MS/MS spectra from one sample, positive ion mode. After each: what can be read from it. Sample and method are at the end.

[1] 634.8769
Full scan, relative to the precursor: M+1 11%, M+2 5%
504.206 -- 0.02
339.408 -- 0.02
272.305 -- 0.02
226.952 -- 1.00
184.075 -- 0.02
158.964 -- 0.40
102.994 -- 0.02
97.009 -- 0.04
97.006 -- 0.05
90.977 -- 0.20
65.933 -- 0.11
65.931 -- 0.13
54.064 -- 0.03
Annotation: Reads as inorganic or metal-containing ion. Confidence 0.80. RT = 447 s Collision energy 27.5.

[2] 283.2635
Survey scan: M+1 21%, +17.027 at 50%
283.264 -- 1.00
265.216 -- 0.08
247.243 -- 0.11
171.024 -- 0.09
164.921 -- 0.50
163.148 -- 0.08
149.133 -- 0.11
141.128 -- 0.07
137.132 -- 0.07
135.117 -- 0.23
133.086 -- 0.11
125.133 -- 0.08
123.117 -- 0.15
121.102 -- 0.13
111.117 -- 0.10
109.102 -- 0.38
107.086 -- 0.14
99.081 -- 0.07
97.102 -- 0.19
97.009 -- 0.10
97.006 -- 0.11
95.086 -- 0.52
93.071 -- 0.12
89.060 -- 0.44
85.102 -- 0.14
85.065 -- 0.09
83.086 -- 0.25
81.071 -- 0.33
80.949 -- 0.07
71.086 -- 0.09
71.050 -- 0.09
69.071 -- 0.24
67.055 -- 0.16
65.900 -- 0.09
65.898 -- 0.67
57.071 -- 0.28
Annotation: Ion C18H35O2+, likely [M+H]+ of C18H34O2; structure open. Confidence 0.90. RT = 447 s Collision energy 27.5.

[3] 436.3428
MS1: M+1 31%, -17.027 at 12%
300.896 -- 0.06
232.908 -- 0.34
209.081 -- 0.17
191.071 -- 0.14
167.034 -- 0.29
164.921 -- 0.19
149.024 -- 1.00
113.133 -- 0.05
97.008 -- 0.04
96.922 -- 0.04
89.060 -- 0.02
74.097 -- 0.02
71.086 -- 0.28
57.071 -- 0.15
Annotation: [M+NH4]+ of C26H42O4; a weak lead is Diisononyl phthalate, CC(C)CCCCCCOC(=O)c1ccccc1C(=O)OCCCCCCC(C)C or something close to it. Likely class: Benzene and substituted derivatives. Confidence 0.68. RT = 448 s Collision energy 27.5.
Candidates for C26H42O4 [M+NH4]+, with the chance of each: 0.27 Diisononyl phthalate, CC(C)CCCCCCOC(=O)c1ccccc1C(=O)OCCCCCCC(C)C | 0.03 3-O-pentadecyl 1-O-propyl benzene-1,3-dicarboxylate, CCCCCCCCCCCCCCCOC(=O)c1cccc(C(=O)OCCC)c1 | 0.03 Dinonyl phthalate, CCCCCCCCCOC(=O)c1ccccc1C(=O)OCCCCCCCCC | 0.03 Octyl decyl phthalate, CCCCCCCCCCOC(=O)c1ccccc1C(=O)OCCCCCCCC | 0.64 other

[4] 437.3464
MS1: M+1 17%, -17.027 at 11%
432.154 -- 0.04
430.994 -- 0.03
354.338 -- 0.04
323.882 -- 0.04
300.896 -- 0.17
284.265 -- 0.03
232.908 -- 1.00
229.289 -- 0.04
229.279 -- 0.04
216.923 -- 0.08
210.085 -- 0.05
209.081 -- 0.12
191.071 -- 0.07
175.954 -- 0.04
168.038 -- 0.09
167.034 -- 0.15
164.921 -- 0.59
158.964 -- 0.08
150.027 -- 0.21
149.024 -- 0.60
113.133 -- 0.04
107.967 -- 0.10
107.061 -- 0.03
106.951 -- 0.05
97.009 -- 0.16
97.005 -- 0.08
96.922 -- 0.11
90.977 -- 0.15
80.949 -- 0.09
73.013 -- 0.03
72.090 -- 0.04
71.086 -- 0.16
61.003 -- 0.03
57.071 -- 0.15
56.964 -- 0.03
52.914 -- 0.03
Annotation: Composition C26H46NO4+; not identified further. The selected precursor is its M+1 isotope peak. RT = 448 s Collision energy 27.5.

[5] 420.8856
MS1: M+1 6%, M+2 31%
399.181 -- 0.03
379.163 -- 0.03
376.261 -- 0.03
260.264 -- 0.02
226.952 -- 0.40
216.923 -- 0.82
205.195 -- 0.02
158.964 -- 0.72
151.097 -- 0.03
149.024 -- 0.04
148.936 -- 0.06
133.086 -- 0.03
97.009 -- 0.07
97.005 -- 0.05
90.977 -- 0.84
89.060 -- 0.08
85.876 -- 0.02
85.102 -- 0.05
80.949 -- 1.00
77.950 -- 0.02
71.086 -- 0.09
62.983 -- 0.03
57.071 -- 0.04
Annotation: Reads as inorganic or metal-containing ion. Confidence 0.80. RT = 449 s Collision energy 27.5.

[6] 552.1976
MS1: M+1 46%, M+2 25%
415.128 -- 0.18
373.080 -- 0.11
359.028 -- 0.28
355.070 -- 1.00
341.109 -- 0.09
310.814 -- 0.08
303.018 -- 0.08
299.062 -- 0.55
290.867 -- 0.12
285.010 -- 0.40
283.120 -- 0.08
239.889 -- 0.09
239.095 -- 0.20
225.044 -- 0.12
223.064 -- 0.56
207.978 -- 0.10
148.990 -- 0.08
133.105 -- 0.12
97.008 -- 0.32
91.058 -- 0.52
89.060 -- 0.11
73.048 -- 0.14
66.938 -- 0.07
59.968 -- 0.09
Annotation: Reads as siloxane background ion. Confidence 0.95. RT = 449 s Collision energy 27.5.

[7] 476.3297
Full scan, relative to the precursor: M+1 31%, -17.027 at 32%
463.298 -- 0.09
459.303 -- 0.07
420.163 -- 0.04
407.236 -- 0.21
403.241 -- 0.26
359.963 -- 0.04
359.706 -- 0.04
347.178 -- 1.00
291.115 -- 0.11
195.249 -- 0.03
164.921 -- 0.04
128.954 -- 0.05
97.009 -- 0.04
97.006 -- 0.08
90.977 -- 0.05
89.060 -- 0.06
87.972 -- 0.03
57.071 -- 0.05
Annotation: [M+NH4]+ of C28H43O3P; best candidate, uncertain: bis(2,4-ditert-butylphenyl) hydrogen phosphite, CC(C)(C)c1ccc(OP(O)Oc2ccc(C(C)(C)C)cc2C(C)(C)C)c(C(C)(C)C)c1. Likely class: Benzene and substituted derivatives. Confidence 0.56. RT = 450 s Collision energy 27.5.
Candidates for C28H43O3P [M+NH4]+, with the chance of each: 0.56 bis(2,4-ditert-butylphenyl) hydrogen phosphite, CC(C)(C)c1ccc(OP(O)Oc2ccc(C(C)(C)C)cc2C(C)(C)C)c(C(C)(C)C)c1 | 0.44 other

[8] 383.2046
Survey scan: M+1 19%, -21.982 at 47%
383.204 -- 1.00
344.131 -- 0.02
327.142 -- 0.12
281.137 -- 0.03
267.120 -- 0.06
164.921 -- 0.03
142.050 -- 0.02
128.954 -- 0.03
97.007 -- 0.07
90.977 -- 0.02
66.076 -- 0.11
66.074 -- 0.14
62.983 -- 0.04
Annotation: Composition C18H32NaO7+; not identified further. RT = 450 s Collision energy 27.5.

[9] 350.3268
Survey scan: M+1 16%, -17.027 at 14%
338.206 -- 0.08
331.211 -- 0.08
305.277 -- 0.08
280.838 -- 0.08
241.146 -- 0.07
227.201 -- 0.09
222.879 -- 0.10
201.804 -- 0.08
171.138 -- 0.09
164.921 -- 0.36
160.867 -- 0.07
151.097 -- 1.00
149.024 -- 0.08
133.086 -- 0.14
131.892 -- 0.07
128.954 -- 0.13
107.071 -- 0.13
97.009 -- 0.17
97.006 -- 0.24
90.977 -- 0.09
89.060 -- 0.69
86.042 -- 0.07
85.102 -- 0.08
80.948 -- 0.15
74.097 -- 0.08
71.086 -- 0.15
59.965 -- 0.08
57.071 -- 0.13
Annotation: Ion C19H44NO4+, likely [M+NH4]+ of C19H40O4; structure open. Likely class: Organooxygen compounds. Confidence 0.89. RT = 450 s Collision energy 27.5.
Candidates for C19H40O4 [M+NH4]+, with the chance of each: 0.49 2-[2-(2-tridecoxyethoxy)ethoxy]ethanol, CCCCCCCCCCCCCOCCOCCOCCO | 0.05 2-[2-(2-tridecan-2-yloxyethoxy)ethoxy]ethanol, CCCCCCCCCCCC(C)OCCOCCOCCO | 0.46 other

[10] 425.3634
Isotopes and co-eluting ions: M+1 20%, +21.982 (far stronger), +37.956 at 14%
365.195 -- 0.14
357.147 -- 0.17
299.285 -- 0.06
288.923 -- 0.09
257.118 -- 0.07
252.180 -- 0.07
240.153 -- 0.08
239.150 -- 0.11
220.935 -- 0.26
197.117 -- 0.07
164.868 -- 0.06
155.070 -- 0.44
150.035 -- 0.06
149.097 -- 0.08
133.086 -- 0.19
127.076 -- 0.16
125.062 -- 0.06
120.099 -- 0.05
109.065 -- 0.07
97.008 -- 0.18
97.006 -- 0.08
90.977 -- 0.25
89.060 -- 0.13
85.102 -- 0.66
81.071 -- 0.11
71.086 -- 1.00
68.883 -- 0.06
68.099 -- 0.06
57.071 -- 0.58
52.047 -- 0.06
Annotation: [M+H]+ of C26H48O4, probably DINCH, CC(C)CCCCCCOC(=O)C1CCCCC1C(=O)OCCCCCCC(C)C. Likely class: Fatty Acyls. Confidence 0.79. RT = 450 s Collision energy 27.5.
Candidates for C26H48O4 [M+H]+, with the chance of each: 0.79 DINCH, CC(C)CCCCCCOC(=O)C1CCCCC1C(=O)OCCCCCCC(C)C | 0.21 other

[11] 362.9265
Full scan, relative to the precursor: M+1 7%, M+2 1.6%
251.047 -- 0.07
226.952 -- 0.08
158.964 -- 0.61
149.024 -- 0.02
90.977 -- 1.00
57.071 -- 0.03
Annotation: Reads as salt cluster ion (C5H5O10Na6+). Confidence 0.94. RT = 451 s Collision energy 27.5.

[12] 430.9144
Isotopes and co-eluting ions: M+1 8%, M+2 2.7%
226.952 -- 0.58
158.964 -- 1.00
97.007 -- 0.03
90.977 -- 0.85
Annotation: Reads as salt cluster ion (C6H6O12Na7+). Confidence 0.84. RT = 452 s Collision energy 27.5.

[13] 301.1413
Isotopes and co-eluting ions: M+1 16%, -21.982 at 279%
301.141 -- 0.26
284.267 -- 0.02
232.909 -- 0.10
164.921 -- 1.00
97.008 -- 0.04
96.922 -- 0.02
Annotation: Composition C16H22NaO4+; not identified further. Another ion of the same compound would help confirm this. Much of the strong signal is not assigned to this ion. RT = 452 s Collision energy 27.5.

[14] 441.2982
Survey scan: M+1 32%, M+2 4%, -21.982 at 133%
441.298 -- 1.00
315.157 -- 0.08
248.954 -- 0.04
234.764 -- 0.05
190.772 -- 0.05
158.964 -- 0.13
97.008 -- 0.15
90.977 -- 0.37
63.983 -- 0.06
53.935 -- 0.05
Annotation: Composition C26H42NaO4+; not identified further. RT = 452 s Collision energy 27.5.

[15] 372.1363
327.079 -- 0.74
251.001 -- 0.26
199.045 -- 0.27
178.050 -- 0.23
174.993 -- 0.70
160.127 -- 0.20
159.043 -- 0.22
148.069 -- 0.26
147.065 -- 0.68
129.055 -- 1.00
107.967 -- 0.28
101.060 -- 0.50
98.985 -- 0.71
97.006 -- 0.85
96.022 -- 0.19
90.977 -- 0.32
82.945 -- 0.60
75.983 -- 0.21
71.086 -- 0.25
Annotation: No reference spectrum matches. No formula scored well. Losses from the precursor: C2H7N to 327.079. By mass alone: 147.065 C6H11O4+, 129.055 C6H9O3+, 101.060 C5H9O2+. The spectrum may be mixed. RT = 453 s Collision energy 27.5.

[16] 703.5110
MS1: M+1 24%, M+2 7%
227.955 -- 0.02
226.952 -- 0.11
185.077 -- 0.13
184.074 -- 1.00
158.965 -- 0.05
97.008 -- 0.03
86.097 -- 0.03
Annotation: Probably PC 30:2, C38H72NO8P, as [M+H]+. The selected precursor is its M+1 isotope peak. Confidence 0.90. RT = 453 s Collision energy 27.5.

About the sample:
Organism: Homo sapiens
Mass spectrometer: Thermo Q Exactive Orbitrap
Study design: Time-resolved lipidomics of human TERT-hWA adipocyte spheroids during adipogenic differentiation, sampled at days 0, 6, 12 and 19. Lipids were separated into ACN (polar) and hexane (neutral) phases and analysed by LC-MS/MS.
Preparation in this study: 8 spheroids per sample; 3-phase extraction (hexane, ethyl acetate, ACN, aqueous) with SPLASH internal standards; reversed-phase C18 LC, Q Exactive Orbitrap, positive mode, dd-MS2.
Extract: ACN phase
Strain: TERT-hWA
Time: day 12
Treatment: adipogenic differentiation cocktail
Method: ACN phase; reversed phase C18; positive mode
Material: Adipocyte spheroids
Study: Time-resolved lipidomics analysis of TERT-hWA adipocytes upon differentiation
